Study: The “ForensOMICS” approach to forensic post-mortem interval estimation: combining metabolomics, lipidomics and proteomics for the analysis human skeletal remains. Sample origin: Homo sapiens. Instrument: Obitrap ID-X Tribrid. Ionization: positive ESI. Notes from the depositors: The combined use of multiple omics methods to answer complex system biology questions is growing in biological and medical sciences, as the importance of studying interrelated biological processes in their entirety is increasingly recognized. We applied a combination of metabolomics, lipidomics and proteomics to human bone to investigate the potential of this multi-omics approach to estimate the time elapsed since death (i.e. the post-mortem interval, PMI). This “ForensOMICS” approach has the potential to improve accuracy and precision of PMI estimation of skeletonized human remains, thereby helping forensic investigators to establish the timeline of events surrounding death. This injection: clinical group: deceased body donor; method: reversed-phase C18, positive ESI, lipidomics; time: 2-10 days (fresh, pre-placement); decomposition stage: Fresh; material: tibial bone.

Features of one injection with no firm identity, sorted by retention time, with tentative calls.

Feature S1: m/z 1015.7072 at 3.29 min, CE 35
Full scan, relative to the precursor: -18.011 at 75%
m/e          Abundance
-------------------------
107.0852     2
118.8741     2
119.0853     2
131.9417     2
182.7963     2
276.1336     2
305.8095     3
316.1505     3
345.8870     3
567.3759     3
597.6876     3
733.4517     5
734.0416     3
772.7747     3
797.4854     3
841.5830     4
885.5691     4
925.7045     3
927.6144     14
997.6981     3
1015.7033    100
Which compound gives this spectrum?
Small ions: 119.0853 C9H11+, 107.0852 C8H11+. No formula scored well. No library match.

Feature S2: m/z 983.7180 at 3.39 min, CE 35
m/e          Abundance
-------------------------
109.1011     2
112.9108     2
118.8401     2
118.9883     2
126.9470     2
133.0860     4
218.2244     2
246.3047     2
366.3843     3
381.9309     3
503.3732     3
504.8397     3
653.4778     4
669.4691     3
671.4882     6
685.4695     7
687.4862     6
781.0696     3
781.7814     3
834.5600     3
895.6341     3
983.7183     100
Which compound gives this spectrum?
Small ions: 109.1011 C8H13+. No formula scored well. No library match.

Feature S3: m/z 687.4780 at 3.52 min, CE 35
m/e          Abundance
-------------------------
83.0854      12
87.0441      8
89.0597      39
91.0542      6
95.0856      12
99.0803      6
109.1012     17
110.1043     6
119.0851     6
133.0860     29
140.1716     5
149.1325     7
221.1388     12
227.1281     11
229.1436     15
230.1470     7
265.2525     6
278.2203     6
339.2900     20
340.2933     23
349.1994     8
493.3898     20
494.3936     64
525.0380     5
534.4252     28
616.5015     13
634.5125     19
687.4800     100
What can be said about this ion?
Small ions: 149.1325 C11H17+, 119.0851 C9H11+, 109.1012 C8H13+, 99.0803 C6H11O+, 95.0856 C7H11+, 91.0542 C7H7+, 89.0597 C4H9O2+, 87.0441 C4H7O2+, 83.0854 C6H11+. Often a marker: 89.0597 (polyethylene glycol unit); isomers are possible. No formula scored well. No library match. The spectrum may be mixed.

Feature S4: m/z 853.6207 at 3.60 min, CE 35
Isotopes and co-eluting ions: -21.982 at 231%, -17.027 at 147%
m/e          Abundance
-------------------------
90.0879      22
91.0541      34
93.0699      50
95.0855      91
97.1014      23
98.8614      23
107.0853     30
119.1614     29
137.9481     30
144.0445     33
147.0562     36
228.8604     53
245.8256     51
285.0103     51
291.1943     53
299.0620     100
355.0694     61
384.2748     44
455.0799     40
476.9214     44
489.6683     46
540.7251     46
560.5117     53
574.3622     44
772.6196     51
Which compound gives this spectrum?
Small ions: 107.0853 C8H11+, 97.1014 C7H13+, 95.0855 C7H11+, 93.0699 C7H9+, 91.0541 C7H7+. Often a marker: 91.0541 (benzyl or tropylium); isomers are possible. No formula scored well. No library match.

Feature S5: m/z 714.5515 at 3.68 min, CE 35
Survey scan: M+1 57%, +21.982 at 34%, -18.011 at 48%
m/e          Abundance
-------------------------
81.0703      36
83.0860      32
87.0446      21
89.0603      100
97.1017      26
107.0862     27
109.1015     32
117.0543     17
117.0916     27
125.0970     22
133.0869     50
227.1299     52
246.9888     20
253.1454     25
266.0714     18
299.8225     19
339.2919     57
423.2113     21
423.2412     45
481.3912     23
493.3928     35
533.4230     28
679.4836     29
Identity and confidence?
Small ions: 117.0916 C6H13O2+, 117.0543 C5H9O3+, 109.1015 C8H13+, 97.1017 C7H13+, 89.0603 C4H9O2+, 87.0446 C4H7O2+, 83.0860 C6H11+, 81.0703 C6H9+. Often a marker: 89.0603 (polyethylene glycol unit); isomers are possible. No formula scored well. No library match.

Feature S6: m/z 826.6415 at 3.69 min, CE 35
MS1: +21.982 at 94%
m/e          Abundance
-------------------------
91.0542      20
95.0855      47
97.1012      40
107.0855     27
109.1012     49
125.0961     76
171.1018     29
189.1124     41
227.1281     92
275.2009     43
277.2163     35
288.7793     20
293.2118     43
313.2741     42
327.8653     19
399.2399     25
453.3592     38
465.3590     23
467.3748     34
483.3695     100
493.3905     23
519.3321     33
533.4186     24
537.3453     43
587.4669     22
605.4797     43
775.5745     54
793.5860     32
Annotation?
Small ions: 171.1018 C9H15O3+, 125.0961 C8H13O+, 109.1012 C8H13+, 107.0855 C8H11+, 97.1012 C7H13+, 95.0855 C7H11+, 91.0542 C7H7+. Often a marker: 91.0542 (benzyl or tropylium); isomers are possible. No formula scored well. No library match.

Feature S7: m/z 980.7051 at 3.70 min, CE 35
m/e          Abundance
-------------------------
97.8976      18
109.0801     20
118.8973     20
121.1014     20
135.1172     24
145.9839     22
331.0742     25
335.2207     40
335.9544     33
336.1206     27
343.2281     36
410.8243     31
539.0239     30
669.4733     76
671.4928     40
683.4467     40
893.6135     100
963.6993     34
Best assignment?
No formula scored well. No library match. The spectrum may be mixed.

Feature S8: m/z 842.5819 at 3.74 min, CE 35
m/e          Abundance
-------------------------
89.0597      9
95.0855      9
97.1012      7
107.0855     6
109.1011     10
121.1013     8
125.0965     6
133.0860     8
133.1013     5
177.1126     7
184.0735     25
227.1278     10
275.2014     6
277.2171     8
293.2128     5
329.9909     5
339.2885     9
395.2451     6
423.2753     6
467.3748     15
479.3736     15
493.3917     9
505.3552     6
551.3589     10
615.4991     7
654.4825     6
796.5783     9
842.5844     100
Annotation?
Small ions: 125.0965 C8H13O+, 109.1011 C8H13+, 107.0855 C8H11+, 97.1012 C7H13+, 95.0855 C7H11+, 89.0597 C4H9O2+. Often a marker: 89.0597 (polyethylene glycol unit); isomers are possible. No formula scored well. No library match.
